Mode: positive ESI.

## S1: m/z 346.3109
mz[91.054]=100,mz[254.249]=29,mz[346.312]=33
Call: Likely formula C23H40NO ([M]+, ion C23H40NO+). Class: Benzene and substituted derivatives. (p = 0.89). Retention 503 s.
Ranked candidates for C23H40NO [M]+: CC(=O)CCCCCCCCCCCC[N+](C)(C)Cc1ccccc1: 6%; CCCCCCCCCCCC(=O)CC[N+](C)(C)Cc1ccccc1 (in silico): 4%; CCCCCCCCC(=O)CCCCC[N+](C)(C)Cc1ccccc1 (in silico): 3%; not listed: 87%

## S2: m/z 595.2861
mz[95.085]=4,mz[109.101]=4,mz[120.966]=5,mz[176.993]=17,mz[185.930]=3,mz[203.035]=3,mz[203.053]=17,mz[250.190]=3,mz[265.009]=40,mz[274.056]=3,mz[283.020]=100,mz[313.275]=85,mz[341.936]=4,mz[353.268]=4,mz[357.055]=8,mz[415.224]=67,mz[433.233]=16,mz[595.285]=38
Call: Fragment formulas: 203.053 C6H12NaO6+, 176.993 C3H7NaO5P+. Likely the lipid LPI 16:0 (C25H49O12P, [M+Na]+). Retention 492 s.

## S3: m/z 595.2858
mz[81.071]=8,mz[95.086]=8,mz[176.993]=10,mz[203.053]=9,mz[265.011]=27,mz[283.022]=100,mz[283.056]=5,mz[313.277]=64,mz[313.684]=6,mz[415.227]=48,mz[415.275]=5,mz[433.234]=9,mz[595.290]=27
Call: Likely the lipid LPI 16:0 (C25H49O12P, [M+Na]+). (p = 0.83). Retention 506 s.

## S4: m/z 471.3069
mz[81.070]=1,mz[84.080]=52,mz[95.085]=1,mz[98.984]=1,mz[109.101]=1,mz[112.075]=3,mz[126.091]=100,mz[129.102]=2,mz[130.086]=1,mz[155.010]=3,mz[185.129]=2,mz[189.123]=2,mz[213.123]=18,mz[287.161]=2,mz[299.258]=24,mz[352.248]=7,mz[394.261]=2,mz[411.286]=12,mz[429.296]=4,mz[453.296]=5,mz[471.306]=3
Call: Fragments: 299.258 C18H35O3+, 126.091 C7H12NO+, 84.080 C5H10N+. Ion formula probably C24H43N2O7+. Class: Carboxylic acids and derivatives. (p = 0.68). Retention 495 s.

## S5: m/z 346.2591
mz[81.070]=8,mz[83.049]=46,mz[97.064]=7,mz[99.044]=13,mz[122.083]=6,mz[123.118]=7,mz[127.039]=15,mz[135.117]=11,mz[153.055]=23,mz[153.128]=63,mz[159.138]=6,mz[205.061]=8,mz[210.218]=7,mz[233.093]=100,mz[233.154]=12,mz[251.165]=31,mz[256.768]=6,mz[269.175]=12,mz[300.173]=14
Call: Ion formula probably C18H36NO5+. Another ion of the same compound would help confirm this. (p = 0.88). Retention 488 s.

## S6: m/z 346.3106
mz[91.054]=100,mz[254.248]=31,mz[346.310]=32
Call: Peaks explained: 254.248 C16H32NO+, 91.054 C7H7+. Likely formula C23H40NO ([M]+, ion C23H40NO+). Class: Benzene and substituted derivatives. (p = 0.89). Retention 520 s.
Ranked candidates for C23H40NO [M]+: CC(=O)CCCCCCCCCCCC[N+](C)(C)Cc1ccccc1: 6%; CCCCCCCCCCCC(=O)CC[N+](C)(C)Cc1ccccc1 (in silico): 4%; CCCCCCCCC(=O)CCCCC[N+](C)(C)Cc1ccccc1 (in silico): 3%; not listed: 87%

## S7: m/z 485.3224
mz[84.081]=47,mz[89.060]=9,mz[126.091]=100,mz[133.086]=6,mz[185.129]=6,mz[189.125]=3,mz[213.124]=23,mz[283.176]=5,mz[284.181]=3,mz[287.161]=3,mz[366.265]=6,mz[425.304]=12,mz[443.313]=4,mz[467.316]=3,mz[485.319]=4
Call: Ion formula probably C25H45N2O7+. (p = 0.64). Retention 525 s.

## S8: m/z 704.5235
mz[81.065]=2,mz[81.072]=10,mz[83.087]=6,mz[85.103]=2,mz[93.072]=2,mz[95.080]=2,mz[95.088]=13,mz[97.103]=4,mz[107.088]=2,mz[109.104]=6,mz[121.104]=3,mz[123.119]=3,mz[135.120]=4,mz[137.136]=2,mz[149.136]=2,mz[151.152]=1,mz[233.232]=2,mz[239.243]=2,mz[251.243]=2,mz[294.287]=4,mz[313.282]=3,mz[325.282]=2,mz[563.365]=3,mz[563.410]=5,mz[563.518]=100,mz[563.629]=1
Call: Likely formula C38H74NO8P ([M+H]+, ion C38H75NO8P+). Class: Glycerophospholipids. (p = 0.86). Retention 504 s.
Ranked candidates for C38H74NO8P [M+H]+: CCCCCCCCCCCCCCCC(=O)OCC(COP(=O)(O)OCCN)OC(=O)CCCCCCCC1CC1CCCCCC: 11%; CCCCCCCCCCCCCCCC(=O)OC(COC(=O)CCCCCCCC1CC1CCCCCC)COP(=O)(O)OCCN: 5%; not listed: 84%

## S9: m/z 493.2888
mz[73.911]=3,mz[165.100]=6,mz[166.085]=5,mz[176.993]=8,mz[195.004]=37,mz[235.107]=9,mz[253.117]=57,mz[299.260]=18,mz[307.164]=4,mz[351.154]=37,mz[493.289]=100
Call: Ion formula probably C24H42N2NaO7+. Another ion of the same compound would help confirm this. (p = 0.51). Retention 496 s.

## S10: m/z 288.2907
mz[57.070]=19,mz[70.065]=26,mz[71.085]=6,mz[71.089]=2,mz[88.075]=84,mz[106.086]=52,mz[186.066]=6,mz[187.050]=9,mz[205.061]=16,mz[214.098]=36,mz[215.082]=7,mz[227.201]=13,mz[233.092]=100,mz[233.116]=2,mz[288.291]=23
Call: Ion formula probably C17H38NO2+. (p = 0.79). Retention 518 s.
Ranked candidates for C17H34O2 [M+NH4]+: FA 17:0, CCCCCCCCCCCCCCCCC(=O)O: 30%; Methyl hexadecanoate, CCCCCCCCCCCCCCCC(=O)OC: 15%; not listed: 55%

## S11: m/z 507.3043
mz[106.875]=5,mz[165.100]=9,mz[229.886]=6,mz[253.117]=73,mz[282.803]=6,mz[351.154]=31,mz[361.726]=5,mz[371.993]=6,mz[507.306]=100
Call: Main product ions: 253.117 C10H18N2NaO4+, 165.100 C7H14N2NaO+. Ion formula probably C25H44N2NaO7+. (p = 0.57). Retention 525 s.

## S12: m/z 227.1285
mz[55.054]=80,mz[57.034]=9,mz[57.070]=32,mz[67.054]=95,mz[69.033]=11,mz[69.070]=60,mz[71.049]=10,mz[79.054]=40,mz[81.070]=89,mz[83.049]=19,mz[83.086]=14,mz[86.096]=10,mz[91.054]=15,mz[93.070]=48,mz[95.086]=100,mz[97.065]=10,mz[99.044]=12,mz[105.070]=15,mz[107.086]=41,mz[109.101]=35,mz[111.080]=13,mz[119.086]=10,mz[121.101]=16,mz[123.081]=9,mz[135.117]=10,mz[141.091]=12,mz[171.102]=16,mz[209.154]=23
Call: Precursor loses C5H8O4 to 95.086, C6H10O4 to 81.070. Fragments with one fitting formula: 95.086 C7H11+, 81.070 C6H9+, 67.054 C5H7+. Retention 518 s.

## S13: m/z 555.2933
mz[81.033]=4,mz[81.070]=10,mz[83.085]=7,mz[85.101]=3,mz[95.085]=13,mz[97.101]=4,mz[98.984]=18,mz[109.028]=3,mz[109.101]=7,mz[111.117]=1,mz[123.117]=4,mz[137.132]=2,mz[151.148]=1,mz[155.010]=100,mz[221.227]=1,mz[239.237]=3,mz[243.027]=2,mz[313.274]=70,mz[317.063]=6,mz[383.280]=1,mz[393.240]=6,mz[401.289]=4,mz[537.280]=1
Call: Main product ions: 313.274 C19H37O3+, 155.010 C3H8O5P+. Likely the lipid LPI 16:0 (C25H49O12P, [M+H-H2O]+). (p = 0.83). Retention 522 s.

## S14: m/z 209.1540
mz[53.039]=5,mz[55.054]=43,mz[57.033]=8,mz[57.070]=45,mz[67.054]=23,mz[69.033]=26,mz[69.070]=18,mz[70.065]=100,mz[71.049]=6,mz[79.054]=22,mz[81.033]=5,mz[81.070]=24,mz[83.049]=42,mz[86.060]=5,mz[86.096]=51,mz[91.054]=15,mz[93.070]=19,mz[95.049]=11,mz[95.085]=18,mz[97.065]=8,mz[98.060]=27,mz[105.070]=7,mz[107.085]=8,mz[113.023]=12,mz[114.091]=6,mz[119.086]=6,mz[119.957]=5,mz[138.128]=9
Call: Fragments with one fitting formula: 86.096 C5H12N+, 57.070 C4H9+, 55.054 C4H7+. Often a marker: 86.096 (leucine or isoleucine immonium); isomers are possible. Retention 495 s.

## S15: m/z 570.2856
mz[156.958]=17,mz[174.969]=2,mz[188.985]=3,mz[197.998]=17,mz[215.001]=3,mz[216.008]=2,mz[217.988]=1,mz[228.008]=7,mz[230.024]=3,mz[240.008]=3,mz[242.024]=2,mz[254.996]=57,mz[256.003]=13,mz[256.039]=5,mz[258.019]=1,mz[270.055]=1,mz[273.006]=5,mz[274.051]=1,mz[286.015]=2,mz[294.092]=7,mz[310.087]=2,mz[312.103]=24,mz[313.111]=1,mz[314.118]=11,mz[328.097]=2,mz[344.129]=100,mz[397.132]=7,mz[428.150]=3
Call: Formula candidates: C27H44N3O8S+ 0.22. Retention 514 s.

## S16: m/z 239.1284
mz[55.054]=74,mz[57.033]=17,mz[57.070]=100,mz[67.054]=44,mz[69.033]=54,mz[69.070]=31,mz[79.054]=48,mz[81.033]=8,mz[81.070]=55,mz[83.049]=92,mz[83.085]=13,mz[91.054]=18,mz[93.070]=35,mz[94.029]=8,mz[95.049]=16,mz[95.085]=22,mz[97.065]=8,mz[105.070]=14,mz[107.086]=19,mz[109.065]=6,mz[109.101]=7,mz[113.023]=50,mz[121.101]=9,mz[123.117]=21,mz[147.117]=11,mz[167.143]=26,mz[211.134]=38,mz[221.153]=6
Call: Fragments: 83.049 C5H7O+, 57.070 C4H9+. Likely formula C13H18O4 ([M+H]+, ion C13H19O4+). (p = 0.86). Retention 501 s.

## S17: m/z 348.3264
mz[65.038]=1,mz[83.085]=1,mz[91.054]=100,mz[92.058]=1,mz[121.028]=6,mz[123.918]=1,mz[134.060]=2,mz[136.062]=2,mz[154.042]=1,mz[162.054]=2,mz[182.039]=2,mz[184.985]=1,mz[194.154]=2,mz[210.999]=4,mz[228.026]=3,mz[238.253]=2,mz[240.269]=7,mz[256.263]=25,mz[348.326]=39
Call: Peaks explained: 256.263 C16H34NO+, 240.269 C16H34N+, 91.054 C7H7+. Likely formula C23H42NO ([M]+, ion C23H42NO+). Class: Benzene and substituted derivatives. (p = 0.88). Retention 514 s.
Ranked candidates for C23H42NO [M]+: CCCCCCCCCCCCC(O)C[N+](C)(C)Cc1ccccc1 (in silico): 16%; not listed: 84%

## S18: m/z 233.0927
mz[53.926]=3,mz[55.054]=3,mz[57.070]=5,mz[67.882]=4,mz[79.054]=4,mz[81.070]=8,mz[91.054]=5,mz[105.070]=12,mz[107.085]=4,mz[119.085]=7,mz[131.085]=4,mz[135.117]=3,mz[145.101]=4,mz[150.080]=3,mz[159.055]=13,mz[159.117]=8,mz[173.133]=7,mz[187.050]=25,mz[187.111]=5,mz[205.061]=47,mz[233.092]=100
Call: [M+H]+ of C12H12N2O3; best candidate, uncertain: nalidixic acid, CCn1cc(C(=O)O)c(=O)c2ccc(C)nc21. The call may need more than this one scan. (p = 0.55). Retention 522 s.
Ranked candidates for C12H12N2O3 [M+H]+: nalidixic acid, CCn1cc(C(=O)O)c(=O)c2ccc(C)nc21: 55%; not listed: 45%

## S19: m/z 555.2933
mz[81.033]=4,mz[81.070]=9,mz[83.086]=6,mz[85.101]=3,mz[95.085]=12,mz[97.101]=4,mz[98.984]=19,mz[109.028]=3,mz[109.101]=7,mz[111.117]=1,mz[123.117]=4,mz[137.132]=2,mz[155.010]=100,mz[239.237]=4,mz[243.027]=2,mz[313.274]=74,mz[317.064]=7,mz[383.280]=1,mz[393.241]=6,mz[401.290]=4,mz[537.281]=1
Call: Assigned ions: 313.274 C19H37O3+, 155.010 C3H8O5P+, 109.101 C8H13+, 98.984 H4O4P+, 95.085 C7H11+, 81.070 C6H9+. Likely the lipid LPI 16:0 (C25H49O12P, [M+H-H2O]+). (p = 0.83). Retention 526 s.

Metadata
Organism or sample type: Streptomyces coelicolor
MS platform: Orbitrap ID-X
This injection: method: Orbitrap ID-X LC-MS/MS; extract: ethyl acetate
Dataset: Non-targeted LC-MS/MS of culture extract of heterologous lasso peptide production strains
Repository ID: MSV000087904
